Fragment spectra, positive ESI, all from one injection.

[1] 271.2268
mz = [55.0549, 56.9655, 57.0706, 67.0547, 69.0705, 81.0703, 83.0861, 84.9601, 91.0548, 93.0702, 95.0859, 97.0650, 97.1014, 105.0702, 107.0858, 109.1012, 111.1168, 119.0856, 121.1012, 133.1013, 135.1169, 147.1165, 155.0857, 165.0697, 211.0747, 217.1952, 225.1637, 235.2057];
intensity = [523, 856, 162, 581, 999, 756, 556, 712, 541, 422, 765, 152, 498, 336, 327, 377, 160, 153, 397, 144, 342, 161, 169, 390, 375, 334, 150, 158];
label = ["C4H7+", "", "C4H9+", "C5H7+", "C5H9+", "C6H9+", "C6H11+", "", "C7H7+", "C7H9+", "C7H11+", "C6H9O+", "C7H13+", "C8H9+", "C8H11+", "C8H13+", "C8H15+", "C9H11+", "C9H13+", "C10H13+", "C10H15+", "C11H15+", "", "", "", "C16H25+ (3 H2O lost)", "", "C16H27O+ (2 H2O lost)"]
Identity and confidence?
Ion formula C16H31O3+; adduct and structure open. Likely class: Fatty Acyls. (p = 1.00). RT 282 s.

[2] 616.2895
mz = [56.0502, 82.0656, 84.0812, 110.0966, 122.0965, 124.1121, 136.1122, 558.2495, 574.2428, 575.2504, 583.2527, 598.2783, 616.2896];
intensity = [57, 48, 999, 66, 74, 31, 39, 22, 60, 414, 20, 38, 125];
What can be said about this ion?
Ranked ion formulas (unconfirmed): C36H42NO8+ (94% of fragment height); C29H47NO11P+ (94% of fragment height). If C36H42NO8+: peaks explained: 574.2428 C33H36NO8+, 122.0965 C8H12N+, 110.0966 C7H12N+, 84.0812 C5H10N+, 82.0656 C5H8N+, 56.0502 C3H6N+. RT 264 s.

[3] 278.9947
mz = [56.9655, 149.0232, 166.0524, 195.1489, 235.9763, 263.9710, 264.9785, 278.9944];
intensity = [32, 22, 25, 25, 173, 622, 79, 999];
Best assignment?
Reads as inorganic or metal-containing ion. (p = 0.65). RT 277 s.

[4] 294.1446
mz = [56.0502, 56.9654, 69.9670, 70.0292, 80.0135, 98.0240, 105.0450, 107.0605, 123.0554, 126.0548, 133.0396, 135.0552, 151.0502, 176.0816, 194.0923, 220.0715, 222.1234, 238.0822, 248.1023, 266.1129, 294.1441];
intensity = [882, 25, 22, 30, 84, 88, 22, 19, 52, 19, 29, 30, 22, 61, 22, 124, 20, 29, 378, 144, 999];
label = ["C3H6N+", "", "", "", "C4H2NO+", "C4H4NO2+", "", "", "C6H7N2O+", "", "", "", "", "C9H10N3O+", "", "C10H10N3O3+ (C4H10O lost)", "", "", "C12H14N3O3+ (C2H6O lost)", "C12H16N3O4+ (C2H4 lost)", "precursor"]
Which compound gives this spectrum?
C14H20N3O4+; most likely C14H19N3O4 as [M+H]+. No structure assigned. (p = 0.74). RT 267 s.

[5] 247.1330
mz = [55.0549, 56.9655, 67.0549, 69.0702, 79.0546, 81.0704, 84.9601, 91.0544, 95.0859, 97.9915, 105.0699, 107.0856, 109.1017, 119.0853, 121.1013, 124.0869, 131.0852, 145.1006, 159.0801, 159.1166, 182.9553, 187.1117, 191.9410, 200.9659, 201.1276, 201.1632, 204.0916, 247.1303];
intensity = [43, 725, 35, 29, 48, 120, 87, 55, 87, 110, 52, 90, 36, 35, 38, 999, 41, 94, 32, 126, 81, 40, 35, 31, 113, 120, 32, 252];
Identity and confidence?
Tentative composition C15H19O3+. RT 275 s.

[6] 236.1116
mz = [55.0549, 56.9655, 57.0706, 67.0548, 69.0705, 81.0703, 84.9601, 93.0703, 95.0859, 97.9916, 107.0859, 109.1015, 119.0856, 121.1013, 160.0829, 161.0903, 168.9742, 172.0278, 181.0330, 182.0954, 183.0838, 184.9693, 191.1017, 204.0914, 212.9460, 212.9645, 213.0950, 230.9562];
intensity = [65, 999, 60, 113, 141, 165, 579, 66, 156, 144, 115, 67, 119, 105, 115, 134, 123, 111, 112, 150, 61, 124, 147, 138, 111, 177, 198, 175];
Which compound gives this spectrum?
By mass alone: 121.1013 C9H13+, 119.0856 C9H11+, 109.1015 C8H13+, 107.0859 C8H11+, 95.0859 C7H11+, 93.0703 C7H9+, 81.0703 C6H9+, 69.0705 C5H9+, 67.0548 C5H7+, 55.0549 C4H7+. RT 282 s.

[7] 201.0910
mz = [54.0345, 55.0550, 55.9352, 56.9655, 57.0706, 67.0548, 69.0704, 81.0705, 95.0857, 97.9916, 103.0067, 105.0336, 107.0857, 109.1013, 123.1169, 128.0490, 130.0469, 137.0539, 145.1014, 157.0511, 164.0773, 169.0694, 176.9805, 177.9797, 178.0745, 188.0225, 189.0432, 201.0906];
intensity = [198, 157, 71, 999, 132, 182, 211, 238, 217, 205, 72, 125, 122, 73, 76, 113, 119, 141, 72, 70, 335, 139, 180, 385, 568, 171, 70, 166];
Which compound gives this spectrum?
Ion formula C13H13O2+; adduct and structure open. Possibly formed in the source. Some main peaks are unassigned, so the spectrum may be mixed. RT 279 s.

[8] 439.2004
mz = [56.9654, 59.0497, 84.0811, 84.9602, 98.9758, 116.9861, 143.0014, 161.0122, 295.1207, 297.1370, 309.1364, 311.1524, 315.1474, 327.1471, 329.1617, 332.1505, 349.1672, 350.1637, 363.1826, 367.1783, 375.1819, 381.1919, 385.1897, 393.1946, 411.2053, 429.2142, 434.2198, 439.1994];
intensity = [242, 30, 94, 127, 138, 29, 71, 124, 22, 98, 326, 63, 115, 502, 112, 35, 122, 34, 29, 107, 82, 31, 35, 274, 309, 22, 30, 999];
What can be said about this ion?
Mass differences fit CO to 411.2053, CH2O2 to 393.1946. By mass alone: 84.0811 C5H10N+, 59.0497 C3H7O+. Often a marker: 84.0811 (lysine or pipecolate immonium); isomers are possible. RT 268 s.

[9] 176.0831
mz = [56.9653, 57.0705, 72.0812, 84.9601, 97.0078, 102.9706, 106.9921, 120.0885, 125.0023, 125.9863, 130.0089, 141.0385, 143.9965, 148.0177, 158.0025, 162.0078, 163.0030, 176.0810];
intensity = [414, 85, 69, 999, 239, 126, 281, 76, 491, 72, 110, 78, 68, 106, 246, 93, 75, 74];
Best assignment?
By mass alone: 72.0812 C4H10N+, 57.0705 C4H9+. RT 284 s.

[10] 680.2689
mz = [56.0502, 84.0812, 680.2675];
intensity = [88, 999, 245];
label = ["C3H6N+", "C5H10N+", "precursor"]
Best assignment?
Tentative composition C33H39ClF3N7NaO2+. (p = 0.54). RT 258 s.

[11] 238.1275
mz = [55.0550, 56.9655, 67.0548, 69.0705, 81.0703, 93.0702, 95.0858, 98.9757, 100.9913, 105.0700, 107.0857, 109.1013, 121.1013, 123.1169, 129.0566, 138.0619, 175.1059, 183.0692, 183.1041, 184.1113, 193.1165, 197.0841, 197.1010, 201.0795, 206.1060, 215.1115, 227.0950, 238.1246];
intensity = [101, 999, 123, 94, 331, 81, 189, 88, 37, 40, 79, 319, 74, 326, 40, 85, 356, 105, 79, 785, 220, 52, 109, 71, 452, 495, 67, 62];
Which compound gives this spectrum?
By mass alone: 123.1169 C9H15+, 121.1013 C9H13+, 109.1013 C8H13+, 107.0857 C8H11+, 95.0858 C7H11+, 93.0702 C7H9+, 81.0703 C6H9+, 69.0705 C5H9+, 67.0548 C5H7+. RT 261 s.

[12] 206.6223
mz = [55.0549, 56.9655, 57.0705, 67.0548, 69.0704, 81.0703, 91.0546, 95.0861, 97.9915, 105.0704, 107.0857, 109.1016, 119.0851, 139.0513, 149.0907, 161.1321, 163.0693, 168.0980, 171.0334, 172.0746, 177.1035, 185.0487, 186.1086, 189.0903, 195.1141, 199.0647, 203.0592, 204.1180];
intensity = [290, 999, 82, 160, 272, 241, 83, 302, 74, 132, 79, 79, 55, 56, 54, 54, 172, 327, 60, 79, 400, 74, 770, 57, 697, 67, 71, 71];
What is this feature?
Unknown. RT 274 s.

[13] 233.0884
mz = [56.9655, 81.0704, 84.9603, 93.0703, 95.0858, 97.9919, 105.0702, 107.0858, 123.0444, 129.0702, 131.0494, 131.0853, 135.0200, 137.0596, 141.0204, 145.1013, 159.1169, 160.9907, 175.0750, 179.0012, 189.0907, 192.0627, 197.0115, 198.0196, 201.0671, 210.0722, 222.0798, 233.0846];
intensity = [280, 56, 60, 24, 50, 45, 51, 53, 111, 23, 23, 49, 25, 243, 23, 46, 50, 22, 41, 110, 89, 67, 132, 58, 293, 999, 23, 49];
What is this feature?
By mass alone: 123.0444 C7H7O2+, 107.0858 C8H11+, 105.0702 C8H9+, 81.0704 C6H9+. RT 278 s.

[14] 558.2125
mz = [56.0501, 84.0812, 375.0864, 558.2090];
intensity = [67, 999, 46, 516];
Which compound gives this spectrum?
Ranked ion formulas (unconfirmed): C32H32NO8+ (87% of fragment height). By mass alone: 84.0812 C5H10N+, 56.0501 C3H6N+. Often a marker: 84.0812 (lysine or pipecolate immonium); isomers are possible. RT 264 s.

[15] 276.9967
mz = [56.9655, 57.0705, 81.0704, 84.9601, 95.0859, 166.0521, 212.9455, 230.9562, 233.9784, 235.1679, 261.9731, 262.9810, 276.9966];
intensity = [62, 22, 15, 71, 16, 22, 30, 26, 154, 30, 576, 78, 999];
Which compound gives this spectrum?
Reads as inorganic or metal-containing ion. (p = 0.65). RT 278 s.

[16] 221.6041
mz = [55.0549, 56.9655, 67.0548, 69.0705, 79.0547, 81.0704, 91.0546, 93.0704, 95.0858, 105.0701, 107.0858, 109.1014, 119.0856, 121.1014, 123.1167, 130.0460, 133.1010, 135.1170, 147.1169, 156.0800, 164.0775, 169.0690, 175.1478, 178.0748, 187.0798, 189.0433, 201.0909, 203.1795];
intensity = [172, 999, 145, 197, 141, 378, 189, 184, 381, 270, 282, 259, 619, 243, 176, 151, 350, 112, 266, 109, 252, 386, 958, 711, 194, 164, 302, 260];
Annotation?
Not annotated. RT 280 s.

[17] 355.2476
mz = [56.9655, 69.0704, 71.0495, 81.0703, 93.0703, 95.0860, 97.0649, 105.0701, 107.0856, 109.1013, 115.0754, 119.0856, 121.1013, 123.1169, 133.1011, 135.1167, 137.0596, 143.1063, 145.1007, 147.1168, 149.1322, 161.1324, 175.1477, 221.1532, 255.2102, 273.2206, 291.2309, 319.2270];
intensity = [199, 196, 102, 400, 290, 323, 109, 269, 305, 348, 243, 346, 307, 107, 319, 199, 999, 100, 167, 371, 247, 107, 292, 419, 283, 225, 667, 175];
label = ["", "C5H9+", "C4H7O+", "C6H9+", "C7H9+", "C7H11+", "C6H9O+", "C8H9+", "C8H11+", "C8H13+", "C6H11O2+", "C9H11+", "C9H13+", "C9H15+", "C10H13+", "C10H15+", "C8H9O2+", "C8H15O2+", "C11H13+", "C11H15+", "C11H17+", "C12H17+", "C13H19+", "C14H21O2+", "C19H27+", "C19H29O+ (CH6O4 lost)", "", "C20H31O3+ (2 H2O lost)"]
Annotation?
C20H35O5+; most likely C20H34O5 as [M+H]+. No structure assigned. (p = 0.90). RT 263 s.

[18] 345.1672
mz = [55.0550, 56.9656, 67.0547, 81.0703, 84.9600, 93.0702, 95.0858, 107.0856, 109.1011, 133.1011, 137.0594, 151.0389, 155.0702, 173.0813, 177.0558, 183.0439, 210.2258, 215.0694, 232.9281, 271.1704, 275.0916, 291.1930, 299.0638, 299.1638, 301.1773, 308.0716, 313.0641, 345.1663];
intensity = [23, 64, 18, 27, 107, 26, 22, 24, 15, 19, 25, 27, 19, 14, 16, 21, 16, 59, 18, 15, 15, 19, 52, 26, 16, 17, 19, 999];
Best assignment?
Tentative composition C18H26NaO5+. RT 267 s.

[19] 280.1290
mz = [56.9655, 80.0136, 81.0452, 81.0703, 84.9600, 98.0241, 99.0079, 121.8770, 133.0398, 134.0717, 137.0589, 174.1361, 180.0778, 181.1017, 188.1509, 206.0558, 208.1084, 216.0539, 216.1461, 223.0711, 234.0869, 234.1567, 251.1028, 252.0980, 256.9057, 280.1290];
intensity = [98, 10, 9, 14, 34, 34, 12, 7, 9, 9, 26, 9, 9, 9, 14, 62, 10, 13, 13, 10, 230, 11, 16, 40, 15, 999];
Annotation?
Mass differences fit C2H4 to 252.0980, C2H6O to 234.0869. By mass alone: 99.0079 C4H3O3+, 98.0241 C4H4NO2+, 81.0703 C6H9+. RT 261 s.

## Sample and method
Mass spectrometer: Q Exactive Plus
This injection: method: C18 reverse phase, positive mode, Q Exactive Plus; extract: methanol/dichloromethane/ethyl acetate/acetonitrile 1:1:1:1; setting: city: Ladera Ranch; material: backyard soil; state: CA
Title: Universtiy of Oklahoma USA soils 2019
Accession: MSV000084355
